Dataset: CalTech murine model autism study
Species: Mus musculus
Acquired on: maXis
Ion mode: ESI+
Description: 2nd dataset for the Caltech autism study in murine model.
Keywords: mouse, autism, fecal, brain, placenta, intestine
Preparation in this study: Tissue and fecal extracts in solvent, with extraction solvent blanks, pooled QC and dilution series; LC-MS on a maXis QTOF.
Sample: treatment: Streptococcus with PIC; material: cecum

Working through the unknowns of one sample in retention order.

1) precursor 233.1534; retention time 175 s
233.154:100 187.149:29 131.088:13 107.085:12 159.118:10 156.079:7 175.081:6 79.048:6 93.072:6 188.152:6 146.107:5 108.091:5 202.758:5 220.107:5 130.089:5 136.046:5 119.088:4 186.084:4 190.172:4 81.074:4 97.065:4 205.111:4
Ion formula C15H21O2+; adduct and structure open.

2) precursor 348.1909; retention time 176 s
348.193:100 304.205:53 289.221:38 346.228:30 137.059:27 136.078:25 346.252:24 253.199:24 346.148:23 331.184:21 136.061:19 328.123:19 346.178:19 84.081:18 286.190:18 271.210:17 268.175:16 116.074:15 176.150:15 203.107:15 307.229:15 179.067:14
Ion formula probably C18H26N3O4+. This scan alone may not settle the call.

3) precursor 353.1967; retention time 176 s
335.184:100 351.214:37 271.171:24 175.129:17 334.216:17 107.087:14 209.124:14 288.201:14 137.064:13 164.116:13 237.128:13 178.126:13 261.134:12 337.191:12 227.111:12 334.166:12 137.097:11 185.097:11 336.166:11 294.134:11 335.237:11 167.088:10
Ion formula probably C19H29O6+. This scan alone may not settle the call.

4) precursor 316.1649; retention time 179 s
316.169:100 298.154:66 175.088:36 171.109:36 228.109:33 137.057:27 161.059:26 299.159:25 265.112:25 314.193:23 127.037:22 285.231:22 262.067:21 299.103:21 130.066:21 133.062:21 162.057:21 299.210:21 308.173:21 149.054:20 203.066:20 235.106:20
Mass differences fit H2O to 298.154. Small ions: 130.066 C9H8N+. Commonly read as 130.066 (indole methylene), though other structures fit. No confident formula. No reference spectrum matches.

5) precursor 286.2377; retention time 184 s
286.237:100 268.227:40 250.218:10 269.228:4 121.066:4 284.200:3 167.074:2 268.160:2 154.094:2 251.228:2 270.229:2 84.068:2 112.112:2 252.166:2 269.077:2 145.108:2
C16H32NO3+; most likely C16H31NO3 as [M+H]+. No structure assigned. (p = 0.83).
Annotated peaks: 286.237 C16H32NO3+ precursor; 268.227 C16H30NO2+ (loss of H2O); 250.218 C16H28NO+ (loss of 2 H2O); 121.066 C8H9O+; 112.112 C7H14N+

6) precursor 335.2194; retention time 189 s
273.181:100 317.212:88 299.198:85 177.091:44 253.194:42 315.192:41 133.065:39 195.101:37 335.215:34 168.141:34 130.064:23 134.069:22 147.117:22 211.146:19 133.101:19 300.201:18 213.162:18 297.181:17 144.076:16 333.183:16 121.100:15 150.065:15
Ion formula C20H31O4+; adduct and structure open. This scan alone may not settle the call.

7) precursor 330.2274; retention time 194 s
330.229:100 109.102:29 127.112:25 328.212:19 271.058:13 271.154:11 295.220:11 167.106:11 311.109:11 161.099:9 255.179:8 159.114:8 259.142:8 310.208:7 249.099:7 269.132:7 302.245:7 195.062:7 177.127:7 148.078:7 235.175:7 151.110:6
Ion formula probably C17H32NO5+.

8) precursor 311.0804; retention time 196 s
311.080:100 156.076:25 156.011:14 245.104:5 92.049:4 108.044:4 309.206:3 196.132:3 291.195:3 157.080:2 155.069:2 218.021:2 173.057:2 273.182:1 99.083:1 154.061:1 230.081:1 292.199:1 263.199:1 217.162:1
Likely Sulfadimethoxine, COc1cc(NS(=O)(=O)c2ccc(N)cc2)nc(OC)n1 (C12H14N4O4S, [M+H]+). Class: Benzene and substituted derivatives. (p = 0.76).
Annotated peaks: 311.080 C12H15N4O4S+ precursor; 245.104 C12H13N4O2+ (loss of H2O2S); 156.076 C6H10N3O2+ (piece *Nc1cc(OC)nc(OC)n1); 156.011 C6H6NO2S+ (piece *S(=O)(=O)c1ccc(N)cc1); 154.061 C6H8N3O2+ (piece *Nc1cc(OC)nc(OC)n1); 108.044 C6H6NO+; 92.049 C6H6N+ (piece *c1ccc(N)cc1)
Ranked candidates for C12H14N4O4S [M+H]+: Sulfadimethoxine, COc1cc(NS(=O)(=O)c2ccc(N)cc2)nc(OC)n1: 0.76; sulphamoprine, COc1cc(OC)nc(NS(=O)(=O)c2ccc(N)cc2)n1: 0.09; Sulfadoxine, COc1ncnc(NS(=O)(=O)c2ccc(N)cc2)c1OC: 0.05; none of these: 0.10
